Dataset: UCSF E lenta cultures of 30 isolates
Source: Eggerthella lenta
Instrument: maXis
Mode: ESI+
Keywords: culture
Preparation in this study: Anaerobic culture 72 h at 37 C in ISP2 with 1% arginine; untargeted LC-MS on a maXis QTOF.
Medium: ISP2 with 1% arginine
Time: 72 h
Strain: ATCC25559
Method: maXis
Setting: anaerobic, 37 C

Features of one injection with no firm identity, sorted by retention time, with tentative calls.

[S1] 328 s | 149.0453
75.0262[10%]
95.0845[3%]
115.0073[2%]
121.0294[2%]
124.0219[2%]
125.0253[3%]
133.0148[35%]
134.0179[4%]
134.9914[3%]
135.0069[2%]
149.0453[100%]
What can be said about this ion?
The ion is C5H9O5+. This scan alone may not settle the call.

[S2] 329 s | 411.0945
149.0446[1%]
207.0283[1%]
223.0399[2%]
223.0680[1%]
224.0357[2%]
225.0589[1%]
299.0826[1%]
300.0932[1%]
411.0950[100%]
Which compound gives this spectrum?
Tentative composition C20H15F3N2NaO3+. Another ion of the same compound would help confirm this. Confidence 0.75.

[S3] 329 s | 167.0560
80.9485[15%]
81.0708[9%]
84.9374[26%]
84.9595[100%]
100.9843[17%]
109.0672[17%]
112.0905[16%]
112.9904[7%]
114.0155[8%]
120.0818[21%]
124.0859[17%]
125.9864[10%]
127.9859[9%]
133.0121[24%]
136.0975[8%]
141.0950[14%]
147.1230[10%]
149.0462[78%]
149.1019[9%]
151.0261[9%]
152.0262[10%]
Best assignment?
Reads as siloxane background ion. This scan alone may not settle the call. Confidence 0.93.

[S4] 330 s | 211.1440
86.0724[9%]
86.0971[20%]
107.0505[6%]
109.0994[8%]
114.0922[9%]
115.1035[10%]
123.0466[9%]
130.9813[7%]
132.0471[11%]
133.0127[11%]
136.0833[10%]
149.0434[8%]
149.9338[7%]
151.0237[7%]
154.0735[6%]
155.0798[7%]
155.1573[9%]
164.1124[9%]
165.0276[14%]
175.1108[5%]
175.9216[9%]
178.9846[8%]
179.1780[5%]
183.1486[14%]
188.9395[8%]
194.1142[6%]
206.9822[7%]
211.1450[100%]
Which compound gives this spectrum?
The ion is C11H19N2O2+.

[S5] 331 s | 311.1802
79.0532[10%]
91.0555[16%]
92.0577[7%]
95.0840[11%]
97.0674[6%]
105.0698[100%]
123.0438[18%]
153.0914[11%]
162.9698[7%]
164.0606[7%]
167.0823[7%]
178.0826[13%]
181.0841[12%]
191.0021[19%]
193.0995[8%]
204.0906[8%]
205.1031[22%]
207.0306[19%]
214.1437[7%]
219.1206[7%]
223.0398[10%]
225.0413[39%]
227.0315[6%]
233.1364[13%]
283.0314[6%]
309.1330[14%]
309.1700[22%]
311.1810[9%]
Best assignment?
Fragments with one fitting formula: 105.0698 C8H9+.

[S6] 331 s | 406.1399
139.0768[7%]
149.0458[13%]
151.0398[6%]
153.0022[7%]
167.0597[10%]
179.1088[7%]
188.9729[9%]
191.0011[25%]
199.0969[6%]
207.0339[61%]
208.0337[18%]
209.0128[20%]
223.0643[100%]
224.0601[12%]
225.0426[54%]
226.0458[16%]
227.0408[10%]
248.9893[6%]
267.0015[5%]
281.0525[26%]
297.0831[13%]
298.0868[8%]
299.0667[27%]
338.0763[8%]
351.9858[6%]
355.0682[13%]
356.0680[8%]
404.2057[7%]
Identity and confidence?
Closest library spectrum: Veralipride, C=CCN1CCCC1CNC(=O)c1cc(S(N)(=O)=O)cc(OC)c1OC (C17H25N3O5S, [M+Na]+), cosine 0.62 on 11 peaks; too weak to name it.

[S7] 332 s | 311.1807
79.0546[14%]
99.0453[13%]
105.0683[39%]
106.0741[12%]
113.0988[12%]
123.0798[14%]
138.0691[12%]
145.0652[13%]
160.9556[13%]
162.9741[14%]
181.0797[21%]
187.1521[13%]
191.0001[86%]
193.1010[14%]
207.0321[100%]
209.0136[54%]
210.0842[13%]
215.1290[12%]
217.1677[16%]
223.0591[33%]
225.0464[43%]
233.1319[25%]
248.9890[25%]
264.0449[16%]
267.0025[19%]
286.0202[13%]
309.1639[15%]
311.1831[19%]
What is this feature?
Fragments with one fitting formula: 79.0546 C6H7+.

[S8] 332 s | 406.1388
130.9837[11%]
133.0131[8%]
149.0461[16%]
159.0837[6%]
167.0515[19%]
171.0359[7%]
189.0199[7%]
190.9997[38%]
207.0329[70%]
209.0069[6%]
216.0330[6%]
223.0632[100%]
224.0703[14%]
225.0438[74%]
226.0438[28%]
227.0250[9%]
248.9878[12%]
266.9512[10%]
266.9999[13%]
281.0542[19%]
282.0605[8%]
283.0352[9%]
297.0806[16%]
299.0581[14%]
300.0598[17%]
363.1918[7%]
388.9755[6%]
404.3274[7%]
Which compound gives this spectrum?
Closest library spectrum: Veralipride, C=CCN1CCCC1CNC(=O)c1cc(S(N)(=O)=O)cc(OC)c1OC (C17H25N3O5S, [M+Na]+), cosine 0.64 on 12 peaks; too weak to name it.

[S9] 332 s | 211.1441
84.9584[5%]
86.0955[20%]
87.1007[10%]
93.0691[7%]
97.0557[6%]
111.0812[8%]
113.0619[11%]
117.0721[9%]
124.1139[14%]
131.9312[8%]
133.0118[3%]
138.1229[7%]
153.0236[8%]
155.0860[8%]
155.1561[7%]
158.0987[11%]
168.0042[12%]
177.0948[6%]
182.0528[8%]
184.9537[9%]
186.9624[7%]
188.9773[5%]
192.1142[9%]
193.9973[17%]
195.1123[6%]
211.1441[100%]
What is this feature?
Tentative composition C11H19N2O2+. This scan alone may not settle the call.

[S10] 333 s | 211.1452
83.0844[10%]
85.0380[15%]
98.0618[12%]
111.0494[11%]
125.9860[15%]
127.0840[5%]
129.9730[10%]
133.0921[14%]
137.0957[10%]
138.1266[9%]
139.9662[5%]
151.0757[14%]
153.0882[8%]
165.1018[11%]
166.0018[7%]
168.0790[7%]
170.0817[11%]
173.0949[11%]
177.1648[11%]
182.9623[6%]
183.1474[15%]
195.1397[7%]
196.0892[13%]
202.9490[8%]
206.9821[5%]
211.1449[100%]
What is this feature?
The ion is C11H19N2O2+. This scan alone may not settle the call.

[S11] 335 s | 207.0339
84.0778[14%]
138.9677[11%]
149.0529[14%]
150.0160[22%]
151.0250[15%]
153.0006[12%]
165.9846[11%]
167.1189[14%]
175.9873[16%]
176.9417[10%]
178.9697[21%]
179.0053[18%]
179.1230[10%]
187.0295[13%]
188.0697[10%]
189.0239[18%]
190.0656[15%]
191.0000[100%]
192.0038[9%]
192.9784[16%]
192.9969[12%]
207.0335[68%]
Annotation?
Mass differences fit H2O to 189.0239.

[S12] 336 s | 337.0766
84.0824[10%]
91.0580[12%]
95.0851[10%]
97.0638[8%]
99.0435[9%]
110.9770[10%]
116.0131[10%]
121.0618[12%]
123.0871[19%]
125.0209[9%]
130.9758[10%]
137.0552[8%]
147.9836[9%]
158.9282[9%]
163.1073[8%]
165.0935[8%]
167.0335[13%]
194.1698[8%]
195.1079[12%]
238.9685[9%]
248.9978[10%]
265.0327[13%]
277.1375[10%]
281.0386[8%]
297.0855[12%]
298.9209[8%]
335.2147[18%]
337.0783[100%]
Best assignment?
Fragments with one fitting formula: 95.0851 C7H11+.

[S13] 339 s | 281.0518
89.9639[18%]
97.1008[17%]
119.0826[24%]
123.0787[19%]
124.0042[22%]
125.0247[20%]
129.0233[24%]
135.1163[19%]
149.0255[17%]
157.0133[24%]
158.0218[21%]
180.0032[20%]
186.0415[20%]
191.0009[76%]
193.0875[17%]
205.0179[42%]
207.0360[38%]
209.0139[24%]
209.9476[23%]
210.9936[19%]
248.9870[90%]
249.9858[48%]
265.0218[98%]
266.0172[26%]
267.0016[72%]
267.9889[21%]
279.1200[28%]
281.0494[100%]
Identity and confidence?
Unassigned.

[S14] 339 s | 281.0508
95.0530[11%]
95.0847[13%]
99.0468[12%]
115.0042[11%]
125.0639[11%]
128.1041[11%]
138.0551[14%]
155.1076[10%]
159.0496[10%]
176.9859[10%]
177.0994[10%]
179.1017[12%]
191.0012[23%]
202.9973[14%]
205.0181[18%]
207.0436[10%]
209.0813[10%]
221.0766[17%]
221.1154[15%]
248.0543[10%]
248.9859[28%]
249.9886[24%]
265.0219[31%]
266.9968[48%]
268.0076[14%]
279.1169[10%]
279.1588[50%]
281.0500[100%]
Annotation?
Not annotated.

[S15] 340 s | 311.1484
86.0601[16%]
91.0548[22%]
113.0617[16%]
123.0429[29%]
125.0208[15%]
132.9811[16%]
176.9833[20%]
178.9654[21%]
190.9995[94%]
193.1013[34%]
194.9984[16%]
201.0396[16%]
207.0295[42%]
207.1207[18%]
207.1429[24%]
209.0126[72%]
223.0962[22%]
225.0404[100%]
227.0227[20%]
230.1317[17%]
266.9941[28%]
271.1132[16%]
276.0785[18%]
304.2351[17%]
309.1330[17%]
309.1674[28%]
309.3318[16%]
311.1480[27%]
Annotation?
Tentative composition C14H24NaO6+. This spectrum alone may not be enough to confirm it. Some main peaks are unassigned, so the spectrum may be mixed.

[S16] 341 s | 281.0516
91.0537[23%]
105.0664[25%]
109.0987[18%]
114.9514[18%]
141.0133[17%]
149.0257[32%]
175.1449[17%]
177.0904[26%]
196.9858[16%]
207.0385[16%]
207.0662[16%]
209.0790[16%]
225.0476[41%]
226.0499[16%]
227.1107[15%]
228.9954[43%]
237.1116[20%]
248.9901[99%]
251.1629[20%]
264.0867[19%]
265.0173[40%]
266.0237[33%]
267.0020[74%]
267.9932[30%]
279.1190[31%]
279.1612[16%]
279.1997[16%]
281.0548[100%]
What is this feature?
Fragments with one fitting formula: 91.0537 C7H7+. Possible markers: 91.0537 (benzyl or tropylium).

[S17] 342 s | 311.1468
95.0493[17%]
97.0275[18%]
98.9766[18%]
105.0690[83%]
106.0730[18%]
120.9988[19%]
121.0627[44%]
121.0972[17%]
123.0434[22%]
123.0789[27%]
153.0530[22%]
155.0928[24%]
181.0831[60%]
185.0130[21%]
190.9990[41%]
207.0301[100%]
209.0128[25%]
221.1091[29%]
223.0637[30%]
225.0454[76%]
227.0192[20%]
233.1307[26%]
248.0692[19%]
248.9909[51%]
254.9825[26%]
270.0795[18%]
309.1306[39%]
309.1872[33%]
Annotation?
Fragments with one fitting formula: 155.0928 C6H11N4O+, 121.0972 C4H13N2O2+.

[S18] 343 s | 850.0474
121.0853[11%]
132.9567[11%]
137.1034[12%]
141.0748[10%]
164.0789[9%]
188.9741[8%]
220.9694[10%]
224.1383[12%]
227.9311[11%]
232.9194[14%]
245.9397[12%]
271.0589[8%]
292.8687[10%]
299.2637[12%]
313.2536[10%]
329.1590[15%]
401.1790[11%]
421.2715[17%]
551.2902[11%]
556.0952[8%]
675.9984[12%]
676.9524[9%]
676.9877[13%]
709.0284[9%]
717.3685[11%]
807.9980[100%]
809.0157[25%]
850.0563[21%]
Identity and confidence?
Mass differences fit C3H6 to 807.9980. Fragments with one fitting formula: 121.0853 C5H13O3+.

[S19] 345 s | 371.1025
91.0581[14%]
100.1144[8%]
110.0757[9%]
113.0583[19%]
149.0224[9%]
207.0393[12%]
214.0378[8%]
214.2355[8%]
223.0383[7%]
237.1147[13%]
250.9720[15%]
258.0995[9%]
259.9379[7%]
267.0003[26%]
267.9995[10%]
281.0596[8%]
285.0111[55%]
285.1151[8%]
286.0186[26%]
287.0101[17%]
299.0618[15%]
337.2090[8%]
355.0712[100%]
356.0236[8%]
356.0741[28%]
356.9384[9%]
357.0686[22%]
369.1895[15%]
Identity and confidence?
Reads as siloxane background ion. This scan alone may not settle the call. Confidence 0.93.
